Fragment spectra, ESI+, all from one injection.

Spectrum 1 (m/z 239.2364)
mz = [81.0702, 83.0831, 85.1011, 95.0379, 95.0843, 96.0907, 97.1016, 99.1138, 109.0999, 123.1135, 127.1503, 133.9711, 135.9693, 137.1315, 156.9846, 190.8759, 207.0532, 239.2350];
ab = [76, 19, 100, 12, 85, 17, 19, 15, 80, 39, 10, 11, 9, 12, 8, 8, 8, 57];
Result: Ion formula C16H31O+; adduct and structure open. A better scan would help confirm this. Confidence 0.96. RT = 602 s.
Annotated peaks: 239.2350 precursor; 137.1315 C10H17+; 109.0999 C8H13+; 97.1016 C7H13+; 95.0843 C7H11+; 85.1011 C6H13+; 81.0702 C6H9+

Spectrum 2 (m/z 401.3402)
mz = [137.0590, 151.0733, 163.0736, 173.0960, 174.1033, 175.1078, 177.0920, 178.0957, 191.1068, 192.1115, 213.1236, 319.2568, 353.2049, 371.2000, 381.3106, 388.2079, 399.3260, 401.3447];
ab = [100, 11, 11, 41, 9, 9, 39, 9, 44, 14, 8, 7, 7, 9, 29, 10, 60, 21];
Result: Ion formula C27H45O2+; adduct and structure open. A better scan would help confirm this. Confidence 0.98. RT = 604 s.
Annotated peaks: 401.3447 precursor; 191.1068 C12H15O2+; 173.0960 C12H13O+; 137.0590 C8H9O2+
Candidates for C27H44O2 [M+H]+, with the chance of each: CC(=CCCC1(C)CCc2cc(O)cc(C)c2O1)CCCC(C)CCCC(C)C: 30%; not listed: 70%

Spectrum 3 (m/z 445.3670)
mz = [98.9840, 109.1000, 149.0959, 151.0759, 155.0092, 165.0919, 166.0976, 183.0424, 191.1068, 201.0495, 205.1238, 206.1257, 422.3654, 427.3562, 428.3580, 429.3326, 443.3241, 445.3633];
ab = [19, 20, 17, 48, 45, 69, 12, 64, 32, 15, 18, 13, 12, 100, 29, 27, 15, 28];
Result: Ion formula probably C29H49O3+. A better scan would help confirm this. RT = 605 s

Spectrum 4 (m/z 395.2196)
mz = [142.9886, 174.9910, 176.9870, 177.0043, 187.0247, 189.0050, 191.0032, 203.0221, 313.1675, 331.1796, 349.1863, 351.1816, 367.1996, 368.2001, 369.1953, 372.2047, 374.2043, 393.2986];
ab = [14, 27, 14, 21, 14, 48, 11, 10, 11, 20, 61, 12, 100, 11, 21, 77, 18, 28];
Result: Reads as iron adduct ion (FeC17H38N3O2Na+). Confidence 0.70. RT = 605 s

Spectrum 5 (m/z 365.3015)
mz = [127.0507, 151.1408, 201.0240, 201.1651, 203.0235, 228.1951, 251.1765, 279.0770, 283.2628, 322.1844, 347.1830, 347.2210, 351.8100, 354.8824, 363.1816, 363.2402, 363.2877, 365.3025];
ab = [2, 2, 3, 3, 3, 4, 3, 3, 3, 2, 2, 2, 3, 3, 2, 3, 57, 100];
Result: Ion formula probably C21H42NaO3+. A better scan would help confirm this. RT = 606 s

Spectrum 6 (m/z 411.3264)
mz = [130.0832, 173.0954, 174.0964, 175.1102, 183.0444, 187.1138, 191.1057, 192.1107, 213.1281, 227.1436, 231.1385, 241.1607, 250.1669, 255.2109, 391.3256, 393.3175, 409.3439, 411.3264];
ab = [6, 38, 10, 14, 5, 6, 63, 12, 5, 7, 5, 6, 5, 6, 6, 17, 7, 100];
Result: Ion formula probably C28H43O2+. Likely class: Steroids and steroid derivatives. Confidence 0.86. RT = 606 s.
Annotated peaks: 411.3264 precursor; 255.2109 C19H27+; 191.1057 C12H15O2+; 173.0954 C12H13O+
Candidates, with the chance of each: Ergosterol peroxide, CC(C)C(C)C=CC(C)C1CCC2C1(C)CCC1C23C=CC2(CC(O)CCC12C)OO3 as [M+H-H2O]+: 30%; 3beta,5alpha-dihydroxyergosta-7,22-dien-6-one, CC(C)C(C)C=CC(C)C1CCC2C3=CC(=O)C4(O)CC(O)CCC4(C)C3CCC21C as [M+H-H2O]+: 5%; (6alpha,22E)-6-Hydroxy-4,7,22-ergostatrien-3-one, CC(C)C(C)C=CC(C)C1CCC2C3=CC(O)C4=CC(=O)CCC4(C)C3CCC21C as [M+H]+: 3%; not listed: 62%

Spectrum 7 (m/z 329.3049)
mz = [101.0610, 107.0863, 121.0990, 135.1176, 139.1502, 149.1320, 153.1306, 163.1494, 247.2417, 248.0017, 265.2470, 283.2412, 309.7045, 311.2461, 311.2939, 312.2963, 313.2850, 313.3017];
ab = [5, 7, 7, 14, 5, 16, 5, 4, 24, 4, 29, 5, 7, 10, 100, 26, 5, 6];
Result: Ion formula C20H41O3+; adduct and structure open. A better scan would help confirm this. Confidence 0.94. RT = 607 s.
Annotated peaks: 311.2939 C20H39O2+ (H2O lost); 247.2417 C18H31+ (C2H10O3 lost); 149.1320 C11H17+
Candidates for C20H40O3 [M+H]+, with the chance of each: Glycol stearate, CCCCCCCCCCCCCCCCCC(=O)OCCO: 27%; 3-hydroxyeicosanoate, CCCCCCCCCCCCCCCCCC(O)CC(=O)O: 5%; not listed: 68%

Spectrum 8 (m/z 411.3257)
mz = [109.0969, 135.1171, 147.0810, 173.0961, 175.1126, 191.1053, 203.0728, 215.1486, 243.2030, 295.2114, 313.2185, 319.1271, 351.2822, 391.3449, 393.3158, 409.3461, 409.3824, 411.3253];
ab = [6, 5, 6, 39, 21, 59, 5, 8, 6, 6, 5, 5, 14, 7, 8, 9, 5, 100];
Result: Ion formula C28H43O2+; adduct and structure open. Likely class: Steroids and steroid derivatives. Confidence 0.97. RT = 607 s.
Annotated peaks: 411.3253 precursor; 191.1053 C12H15O2+; 173.0961 C12H13O+; 147.0810 C10H11O+; 135.1171 C10H15+
Candidates, with the chance of each: Ergosterol peroxide, CC(C)C(C)C=CC(C)C1CCC2C1(C)CCC1C23C=CC2(CC(O)CCC12C)OO3 as [M+H-H2O]+: 30%; cyathisterone, CC(C)C(C)C=CC(C)C1CCC2C3=CC(=O)C4CC(=O)CCC4(C)C3CCC21C as [M+H]+: 4%; (6alpha,22E)-6-Hydroxy-4,7,22-ergostatrien-3-one, CC(C)C(C)C=CC(C)C1CCC2C3=CC(O)C4=CC(=O)CCC4(C)C3CCC21C as [M+H]+: 3%; not listed: 63%

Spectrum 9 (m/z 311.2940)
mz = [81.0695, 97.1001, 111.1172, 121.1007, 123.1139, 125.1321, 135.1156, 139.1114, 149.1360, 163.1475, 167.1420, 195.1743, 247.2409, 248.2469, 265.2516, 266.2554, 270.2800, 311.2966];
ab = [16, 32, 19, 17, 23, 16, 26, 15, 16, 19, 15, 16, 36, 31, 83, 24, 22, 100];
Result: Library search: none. No formula scored well. Precursor loses C2H6O to 265.2516. By mass alone: 139.1114 C9H15O+, 125.1321 C9H17+, 81.0695 C6H9+. RT = 607 s

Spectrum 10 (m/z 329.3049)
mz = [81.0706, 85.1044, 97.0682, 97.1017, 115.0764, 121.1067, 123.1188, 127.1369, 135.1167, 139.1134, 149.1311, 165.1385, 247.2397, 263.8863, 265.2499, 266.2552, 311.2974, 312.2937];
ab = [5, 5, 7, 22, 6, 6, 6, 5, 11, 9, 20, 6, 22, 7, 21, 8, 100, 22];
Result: Ion formula C20H41O3+; adduct and structure open. A better scan would help confirm this. RT = 608 s

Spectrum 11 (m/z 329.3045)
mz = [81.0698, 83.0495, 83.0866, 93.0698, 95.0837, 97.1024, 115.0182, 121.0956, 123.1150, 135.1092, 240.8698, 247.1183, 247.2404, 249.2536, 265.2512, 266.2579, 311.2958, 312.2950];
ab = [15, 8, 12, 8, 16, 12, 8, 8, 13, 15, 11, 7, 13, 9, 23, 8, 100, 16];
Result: Ion formula C20H41O3+; adduct and structure open. RT = 609 s

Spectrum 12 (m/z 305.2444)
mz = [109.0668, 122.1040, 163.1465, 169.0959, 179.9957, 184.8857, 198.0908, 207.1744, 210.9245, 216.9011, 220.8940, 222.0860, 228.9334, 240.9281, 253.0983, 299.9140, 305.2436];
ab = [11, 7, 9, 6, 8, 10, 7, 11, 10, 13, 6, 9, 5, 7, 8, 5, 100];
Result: Ion formula C18H34NaO2+; adduct and structure open. Another ion of the same compound would help confirm this. RT = 612 s

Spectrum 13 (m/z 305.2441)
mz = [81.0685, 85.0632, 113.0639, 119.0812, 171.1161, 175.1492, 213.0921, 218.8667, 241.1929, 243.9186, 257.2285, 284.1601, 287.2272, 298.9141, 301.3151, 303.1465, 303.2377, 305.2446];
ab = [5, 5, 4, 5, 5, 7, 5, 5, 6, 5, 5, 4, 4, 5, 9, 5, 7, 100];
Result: Ion formula C18H34NaO2+; adduct and structure open. Another ion of the same compound would help confirm this. RT = 613 s

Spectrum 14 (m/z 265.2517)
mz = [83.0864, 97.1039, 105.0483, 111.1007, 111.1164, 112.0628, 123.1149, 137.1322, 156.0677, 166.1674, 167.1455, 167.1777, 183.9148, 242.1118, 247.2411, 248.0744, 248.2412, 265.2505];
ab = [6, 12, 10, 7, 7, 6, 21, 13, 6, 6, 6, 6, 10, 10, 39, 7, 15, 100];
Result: Ion formula probably C18H33O+. RT = 613 s

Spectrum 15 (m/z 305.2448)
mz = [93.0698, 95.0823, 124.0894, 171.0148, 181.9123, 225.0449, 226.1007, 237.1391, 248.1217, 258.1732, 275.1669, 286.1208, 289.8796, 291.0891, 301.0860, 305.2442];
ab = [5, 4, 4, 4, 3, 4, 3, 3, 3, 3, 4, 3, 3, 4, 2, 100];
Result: Ion formula C18H34NaO2+; adduct and structure open. Another ion of the same compound would help confirm this. RT = 614 s

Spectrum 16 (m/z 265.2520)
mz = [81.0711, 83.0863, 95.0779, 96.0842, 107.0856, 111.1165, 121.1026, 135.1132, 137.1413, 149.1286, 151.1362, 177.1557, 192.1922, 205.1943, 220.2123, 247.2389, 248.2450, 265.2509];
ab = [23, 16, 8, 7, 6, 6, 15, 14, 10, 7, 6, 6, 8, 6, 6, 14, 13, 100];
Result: Ion formula C18H33O+; adduct and structure open. RT = 615 s

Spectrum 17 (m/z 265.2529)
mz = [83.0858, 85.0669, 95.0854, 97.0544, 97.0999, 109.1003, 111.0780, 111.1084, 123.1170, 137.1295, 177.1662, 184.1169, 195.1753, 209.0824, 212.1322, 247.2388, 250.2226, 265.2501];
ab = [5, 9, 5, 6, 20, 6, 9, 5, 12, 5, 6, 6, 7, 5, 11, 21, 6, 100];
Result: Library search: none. No formula scored well. By mass alone: 123.1170 C9H15+, 109.1003 C8H13+, 95.0854 C7H11+, 83.0858 C6H11+. RT = 616 s

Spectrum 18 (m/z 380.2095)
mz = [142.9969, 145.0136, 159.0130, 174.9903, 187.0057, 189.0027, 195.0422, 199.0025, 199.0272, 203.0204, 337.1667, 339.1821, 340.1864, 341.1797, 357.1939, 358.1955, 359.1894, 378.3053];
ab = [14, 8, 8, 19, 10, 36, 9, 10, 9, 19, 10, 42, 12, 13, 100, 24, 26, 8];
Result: Reads as metal adduct ion. Confidence 0.67. RT = 616 s

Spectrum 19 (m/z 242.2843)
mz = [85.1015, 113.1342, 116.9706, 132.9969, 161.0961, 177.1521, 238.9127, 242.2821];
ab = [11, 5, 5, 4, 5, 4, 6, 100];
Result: Ion formula C16H36N+; adduct and structure open. RT = 617 s

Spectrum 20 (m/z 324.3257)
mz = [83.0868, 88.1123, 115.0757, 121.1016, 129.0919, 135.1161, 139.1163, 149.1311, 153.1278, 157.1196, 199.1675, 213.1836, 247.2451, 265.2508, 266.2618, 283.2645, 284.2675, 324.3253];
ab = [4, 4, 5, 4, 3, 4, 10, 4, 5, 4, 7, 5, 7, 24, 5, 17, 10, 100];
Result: Ion formula probably C21H42NO+. RT = 617 s

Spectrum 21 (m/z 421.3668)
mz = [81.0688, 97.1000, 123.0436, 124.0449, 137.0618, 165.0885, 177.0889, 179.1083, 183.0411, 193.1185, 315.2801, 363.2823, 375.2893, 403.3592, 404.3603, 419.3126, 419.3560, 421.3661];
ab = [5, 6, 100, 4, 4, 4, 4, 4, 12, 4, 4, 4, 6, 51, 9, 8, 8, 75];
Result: Ion formula C27H49O3+; adduct and structure open. A better scan would help confirm this. Confidence 0.95. RT = 617 s.
Annotated peaks: 421.3661 precursor; 123.0436 C7H7O2+; 97.1000 C7H13+; 81.0688 C6H9+
Candidates for C27H48O3 [M+H]+, with the chance of each: Cholestane-3,5,6-triol, CC(C)CCCC(C)C1CCC2C3CC(O)C4(O)CC(O)CCC4(C)C3CCC12C: 38%; [3,4-bis[(3S)-3,7-dimethyloctoxy]phenyl]methanol, CC(C)CCCC(C)CCOc1ccc(CO)cc1OCCC(C)CCCC(C)C: 3%; not listed: 59%

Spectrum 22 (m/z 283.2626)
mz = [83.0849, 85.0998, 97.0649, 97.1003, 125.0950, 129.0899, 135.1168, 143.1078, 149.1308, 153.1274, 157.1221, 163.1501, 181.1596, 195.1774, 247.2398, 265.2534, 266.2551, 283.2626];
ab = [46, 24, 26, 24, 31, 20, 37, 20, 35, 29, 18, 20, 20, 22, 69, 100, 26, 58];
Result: C18H35O2+; most likely C18H34O2 as [M+H]+. No structure assigned. RT = 618 s

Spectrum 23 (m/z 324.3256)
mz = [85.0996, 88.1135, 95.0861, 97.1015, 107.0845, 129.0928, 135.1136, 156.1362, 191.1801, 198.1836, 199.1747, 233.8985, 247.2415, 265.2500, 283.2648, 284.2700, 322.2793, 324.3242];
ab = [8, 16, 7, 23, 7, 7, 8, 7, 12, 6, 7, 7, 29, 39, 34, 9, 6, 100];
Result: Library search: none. No formula scored well. By mass alone: 97.1015 C7H13+. RT = 618 s

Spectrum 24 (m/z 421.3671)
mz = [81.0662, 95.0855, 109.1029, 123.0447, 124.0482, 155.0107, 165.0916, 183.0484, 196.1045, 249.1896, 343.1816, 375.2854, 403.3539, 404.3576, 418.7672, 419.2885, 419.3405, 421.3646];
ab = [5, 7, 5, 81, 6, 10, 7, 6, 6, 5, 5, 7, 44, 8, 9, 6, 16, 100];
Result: Ion formula probably C27H49O3+. RT = 619 s

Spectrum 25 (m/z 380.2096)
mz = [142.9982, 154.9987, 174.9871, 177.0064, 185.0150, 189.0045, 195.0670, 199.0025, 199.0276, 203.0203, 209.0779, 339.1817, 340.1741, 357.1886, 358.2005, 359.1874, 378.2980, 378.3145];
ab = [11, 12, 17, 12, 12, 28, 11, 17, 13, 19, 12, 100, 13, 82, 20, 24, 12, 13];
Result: Reads as metal adduct ion. Confidence 0.67. RT = 619 s

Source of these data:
Organism or sample type: Mus musculus
Acquired on: Bruker impact HD (Q-TOF)
Preparation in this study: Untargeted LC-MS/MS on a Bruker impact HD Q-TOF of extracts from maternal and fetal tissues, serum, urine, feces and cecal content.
Run details: time: embryonic day 17.5; material: feces
Title: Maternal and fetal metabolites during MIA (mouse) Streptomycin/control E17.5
